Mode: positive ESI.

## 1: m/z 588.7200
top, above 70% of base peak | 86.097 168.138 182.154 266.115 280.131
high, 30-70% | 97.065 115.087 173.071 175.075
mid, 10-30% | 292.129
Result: Low-mass fragments fit 115.087 C5H11N2O+, 97.065 C6H9O+, 86.097 C5H12N+. Often a marker: 86.097 (leucine or isoleucine immonium); isomers are possible. Formula: undetermined. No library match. Elutes at 11.6 min.

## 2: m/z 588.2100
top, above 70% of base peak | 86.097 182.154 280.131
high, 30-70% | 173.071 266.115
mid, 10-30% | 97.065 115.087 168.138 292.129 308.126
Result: Low-mass fragments fit 115.087 C5H11N2O+, 97.065 C6H9O+, 86.097 C5H12N+. Often a marker: 86.097 (leucine or isoleucine immonium); isomers are possible. Formula: undetermined. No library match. Elutes at 11.6 min.

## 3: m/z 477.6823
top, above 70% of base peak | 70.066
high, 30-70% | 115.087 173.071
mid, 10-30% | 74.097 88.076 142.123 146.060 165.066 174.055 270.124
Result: Low-mass fragments fit 142.123 C8H16NO+, 115.087 C5H11N2O+, 88.076 C4H10NO+, 74.097 C4H12N+, 70.066 C4H8N+. Often a marker: 70.066 (proline immonium); isomers are possible. Formula: undetermined. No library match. Elutes at 11.7 min.

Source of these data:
Source: Theonella swinhoei
Mass spectrometer: Q Exactive
Material: whole sponge
Strain: yellow chemotype
Dataset: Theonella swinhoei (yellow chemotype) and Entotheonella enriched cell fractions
